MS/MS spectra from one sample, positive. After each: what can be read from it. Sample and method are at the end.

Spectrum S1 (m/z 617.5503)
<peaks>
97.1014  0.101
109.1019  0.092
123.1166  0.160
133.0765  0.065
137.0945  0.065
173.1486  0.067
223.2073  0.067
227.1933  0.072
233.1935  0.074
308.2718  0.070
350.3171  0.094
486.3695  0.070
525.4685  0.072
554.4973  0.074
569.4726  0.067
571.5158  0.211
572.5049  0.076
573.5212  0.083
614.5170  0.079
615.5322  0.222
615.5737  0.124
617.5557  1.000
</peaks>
By mass alone: 109.1019 C8H13+, 97.1014 C7H13+. tR 14.1 min.

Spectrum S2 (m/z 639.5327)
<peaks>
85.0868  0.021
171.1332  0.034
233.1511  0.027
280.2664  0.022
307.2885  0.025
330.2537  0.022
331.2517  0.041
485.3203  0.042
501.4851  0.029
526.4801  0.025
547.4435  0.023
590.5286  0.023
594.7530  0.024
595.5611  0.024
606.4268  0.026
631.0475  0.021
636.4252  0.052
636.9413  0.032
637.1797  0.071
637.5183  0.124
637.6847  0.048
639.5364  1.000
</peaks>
Ion formula probably C40H72NaO4+. This ion alone may not settle the call. tR 14.3 min.

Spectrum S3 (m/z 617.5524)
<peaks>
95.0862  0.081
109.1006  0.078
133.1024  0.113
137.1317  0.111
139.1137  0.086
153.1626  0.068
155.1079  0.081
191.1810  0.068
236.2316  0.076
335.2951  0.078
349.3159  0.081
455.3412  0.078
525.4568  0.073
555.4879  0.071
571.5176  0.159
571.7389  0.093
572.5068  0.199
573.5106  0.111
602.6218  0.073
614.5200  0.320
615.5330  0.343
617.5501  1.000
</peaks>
By mass alone: 155.1079 C9H15O2+, 153.1626 C11H21+, 95.0862 C7H11+. tR 14.1 min.

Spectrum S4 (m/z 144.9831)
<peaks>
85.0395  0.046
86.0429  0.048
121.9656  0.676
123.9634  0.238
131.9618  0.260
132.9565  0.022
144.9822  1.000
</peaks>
Ion formula probably C5H2N2NaS+. This scan alone may not settle the call. Some main peaks are unassigned, so the spectrum may be mixed. tR 14.0 min.

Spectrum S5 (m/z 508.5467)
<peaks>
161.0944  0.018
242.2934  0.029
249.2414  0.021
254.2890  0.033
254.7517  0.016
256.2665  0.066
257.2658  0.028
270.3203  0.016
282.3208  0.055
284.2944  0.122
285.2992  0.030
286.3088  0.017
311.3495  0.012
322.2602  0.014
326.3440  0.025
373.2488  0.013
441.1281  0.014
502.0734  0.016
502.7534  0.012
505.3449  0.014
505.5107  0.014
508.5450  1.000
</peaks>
Ion formula probably C34H70NO+. tR 14.5 min.

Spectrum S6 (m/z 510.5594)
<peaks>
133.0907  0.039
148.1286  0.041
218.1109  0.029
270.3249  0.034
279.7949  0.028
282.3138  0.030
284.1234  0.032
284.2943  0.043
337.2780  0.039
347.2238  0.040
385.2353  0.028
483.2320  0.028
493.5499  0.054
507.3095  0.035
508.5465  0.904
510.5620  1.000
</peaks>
Ion formula C34H72NO+; adduct and structure open. This scan alone may not settle the call. tR 14.4 min.

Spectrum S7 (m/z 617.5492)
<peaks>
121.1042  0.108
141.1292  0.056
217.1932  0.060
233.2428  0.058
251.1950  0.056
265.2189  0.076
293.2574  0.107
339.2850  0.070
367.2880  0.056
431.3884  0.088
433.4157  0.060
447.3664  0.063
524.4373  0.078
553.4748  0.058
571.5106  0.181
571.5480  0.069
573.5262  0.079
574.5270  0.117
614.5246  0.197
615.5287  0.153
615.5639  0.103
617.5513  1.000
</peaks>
Neutral losses: CH2O2 to 571.5480, C2H6O to 571.5106. tR 14.0 min.

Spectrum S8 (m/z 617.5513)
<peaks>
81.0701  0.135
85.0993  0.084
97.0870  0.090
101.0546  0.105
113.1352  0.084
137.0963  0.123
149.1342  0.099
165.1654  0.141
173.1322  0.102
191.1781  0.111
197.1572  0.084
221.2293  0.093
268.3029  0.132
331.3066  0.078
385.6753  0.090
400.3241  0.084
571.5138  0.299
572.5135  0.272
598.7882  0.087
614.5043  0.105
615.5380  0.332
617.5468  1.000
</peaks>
Ion formula probably C40H73O4+. tR 14.1 min.

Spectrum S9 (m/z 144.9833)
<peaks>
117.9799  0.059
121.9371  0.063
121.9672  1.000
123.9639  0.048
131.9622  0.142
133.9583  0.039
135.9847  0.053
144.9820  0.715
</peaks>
Likely inorganic or metal-containing ion. This scan alone may not settle the call. Estimated probability 0.77. tR 14.0 min.

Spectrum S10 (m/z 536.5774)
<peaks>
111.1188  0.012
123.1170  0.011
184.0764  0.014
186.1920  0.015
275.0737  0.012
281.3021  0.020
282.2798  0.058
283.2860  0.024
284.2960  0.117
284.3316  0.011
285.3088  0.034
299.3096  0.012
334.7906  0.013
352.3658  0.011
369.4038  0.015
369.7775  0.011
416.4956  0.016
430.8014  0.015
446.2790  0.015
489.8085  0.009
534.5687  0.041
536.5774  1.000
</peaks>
Ion formula probably C36H74NO+. tR 14.5 min.

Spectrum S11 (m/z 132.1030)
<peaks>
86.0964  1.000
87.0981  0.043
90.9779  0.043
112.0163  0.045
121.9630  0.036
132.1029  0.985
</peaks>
[M+H]+ of C6H13NO2; a weak lead is Leucine, CC(C)CC(N)C(=O)O or something close to it. Estimated probability 0.63. tR 14.2 min.
Structure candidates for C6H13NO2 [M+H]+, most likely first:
- 0.63 Leucine, CC(C)CC(N)C(=O)O
- 0.06 Isoleucine, CCC(C)C(N)C(=O)O
- 0.31 not listed
Annotated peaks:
- 132.1029 = precursor
- 86.0964 = C5H12N+ loss of CH2O2

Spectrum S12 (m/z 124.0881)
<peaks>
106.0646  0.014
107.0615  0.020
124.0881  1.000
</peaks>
Likely formula C6H9N3 ([M+H]+, ion C6H10N3+). This scan alone may not settle the call. Estimated probability 0.72. tR 14.1 min.
Structure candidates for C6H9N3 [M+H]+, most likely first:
- 0.27 2-amino-4,6-dimethylpyrimidine, Cc1cc(C)nc(N)n1
- 0.13 2,5-dimethylpyrimidin-4-amine, Cc1ncc(C)c(N)n1
- 0.60 not listed
Annotated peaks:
- 124.0881 = precursor
- 107.0615 = C6H7N2+ loss of NH3

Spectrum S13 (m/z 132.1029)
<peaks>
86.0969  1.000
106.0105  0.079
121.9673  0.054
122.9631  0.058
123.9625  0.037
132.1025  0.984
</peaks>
Likely formula C6H13NO2 ([M+H]+, ion C6H14NO2+). Likely class: Carboxylic acids and derivatives. Estimated probability 0.85. tR 14.2 min.
Structure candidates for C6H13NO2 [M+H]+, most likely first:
- 0.30 Isoleucine, CCC(C)C(N)C(=O)O
- 0.04 Leucine, CC(C)CC(N)C(=O)O
- 0.66 not listed
Annotated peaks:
- 132.1025 = precursor
- 86.0969 = C5H12N+ loss of CH2O2

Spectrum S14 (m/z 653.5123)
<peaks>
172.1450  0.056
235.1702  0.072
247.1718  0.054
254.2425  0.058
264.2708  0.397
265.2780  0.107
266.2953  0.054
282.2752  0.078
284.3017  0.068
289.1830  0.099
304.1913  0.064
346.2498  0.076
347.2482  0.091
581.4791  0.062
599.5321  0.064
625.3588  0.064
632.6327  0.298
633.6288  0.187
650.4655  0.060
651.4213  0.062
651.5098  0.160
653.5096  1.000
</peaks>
Ion formula probably C40H70NaO5+. This ion alone may not settle the call. Some main peaks are unassigned, so the spectrum may be mixed. tR 14.0 min.

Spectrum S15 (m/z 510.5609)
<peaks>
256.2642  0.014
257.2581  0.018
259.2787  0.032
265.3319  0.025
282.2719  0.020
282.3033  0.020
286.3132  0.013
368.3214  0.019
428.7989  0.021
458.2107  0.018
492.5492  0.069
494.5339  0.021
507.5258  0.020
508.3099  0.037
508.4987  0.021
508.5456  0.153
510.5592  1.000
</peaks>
Ion formula probably C34H72NO+. tR 14.3 min.

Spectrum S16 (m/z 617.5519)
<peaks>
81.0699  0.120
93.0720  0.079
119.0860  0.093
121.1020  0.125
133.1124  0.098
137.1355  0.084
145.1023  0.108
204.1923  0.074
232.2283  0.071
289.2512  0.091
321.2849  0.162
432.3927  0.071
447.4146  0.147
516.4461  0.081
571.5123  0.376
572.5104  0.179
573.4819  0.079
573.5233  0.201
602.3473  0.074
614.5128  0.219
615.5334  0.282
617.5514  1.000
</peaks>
Neutral losses: C2H6O to 571.5123. By mass alone: 121.1020 C9H13+, 119.0860 C9H11+. tR 14.1 min.

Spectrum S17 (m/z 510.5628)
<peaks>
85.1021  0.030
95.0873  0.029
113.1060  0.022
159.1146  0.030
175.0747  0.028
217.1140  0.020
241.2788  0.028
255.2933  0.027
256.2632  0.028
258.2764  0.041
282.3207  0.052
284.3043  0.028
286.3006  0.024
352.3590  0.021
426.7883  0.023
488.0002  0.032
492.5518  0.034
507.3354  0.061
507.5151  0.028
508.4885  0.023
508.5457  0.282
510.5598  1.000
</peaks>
Ion formula C34H72NO+; adduct and structure open. This scan alone may not settle the call. tR 14.4 min.

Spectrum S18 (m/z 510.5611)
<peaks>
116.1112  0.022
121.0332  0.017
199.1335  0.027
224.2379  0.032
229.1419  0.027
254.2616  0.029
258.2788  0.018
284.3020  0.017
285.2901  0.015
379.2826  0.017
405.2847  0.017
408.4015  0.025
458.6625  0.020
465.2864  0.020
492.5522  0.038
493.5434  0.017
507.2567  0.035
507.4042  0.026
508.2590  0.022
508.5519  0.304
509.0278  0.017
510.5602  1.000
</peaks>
Ion formula C34H72NO+; adduct and structure open. This scan alone may not settle the call. tR 14.4 min.

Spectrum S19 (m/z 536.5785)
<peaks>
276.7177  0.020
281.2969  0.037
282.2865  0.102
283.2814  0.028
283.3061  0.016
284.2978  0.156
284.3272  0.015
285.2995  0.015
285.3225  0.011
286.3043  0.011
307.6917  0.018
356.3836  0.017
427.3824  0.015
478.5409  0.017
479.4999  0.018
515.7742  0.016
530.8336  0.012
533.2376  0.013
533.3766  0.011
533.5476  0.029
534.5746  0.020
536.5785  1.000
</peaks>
Ion formula probably C36H74NO+. This scan alone may not settle the call. tR 14.4 min.

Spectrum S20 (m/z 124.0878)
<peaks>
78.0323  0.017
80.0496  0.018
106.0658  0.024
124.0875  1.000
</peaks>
Likely formula C6H9N3 ([M+H]+, ion C6H10N3+). This scan alone may not settle the call. Estimated probability 0.76. tR 13.9 min.
Structure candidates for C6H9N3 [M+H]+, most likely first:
- 0.08 4-methylpyridine-2,3-diamine, Cc1ccnc(N)c1N
- 0.08 3,5-Dimethylpyrazin-2-amine, Cc1cnc(N)c(C)n1
- 0.03 CC1=NC(=N)C(C)C=N1 (in silico)
- 0.81 not listed
Annotated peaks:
- 124.0875 = precursor
- 80.0496 = C5H6N+ loss of CH4N2
- 78.0323 = C5H4N+ loss of CH6N2

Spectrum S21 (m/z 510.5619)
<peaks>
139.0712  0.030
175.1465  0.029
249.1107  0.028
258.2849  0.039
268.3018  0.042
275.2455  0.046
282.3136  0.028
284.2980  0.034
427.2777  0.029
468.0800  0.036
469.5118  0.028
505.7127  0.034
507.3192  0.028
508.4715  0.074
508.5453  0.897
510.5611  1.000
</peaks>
Ion formula C34H72NO+; adduct and structure open. This scan alone may not settle the call. tR 14.4 min.

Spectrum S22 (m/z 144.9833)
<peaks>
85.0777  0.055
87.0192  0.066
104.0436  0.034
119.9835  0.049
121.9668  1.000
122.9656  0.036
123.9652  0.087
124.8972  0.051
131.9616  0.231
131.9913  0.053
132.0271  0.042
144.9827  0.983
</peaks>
Likely inorganic or metal-containing ion. Estimated probability 0.80. tR 14.0 min.

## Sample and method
Organism or sample type: Mus musculus
Mass spectrometer: maXis
Preparation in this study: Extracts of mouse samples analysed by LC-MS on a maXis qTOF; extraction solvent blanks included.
Model: MUP-uPA
Genotype: Cd8a knockout
Project: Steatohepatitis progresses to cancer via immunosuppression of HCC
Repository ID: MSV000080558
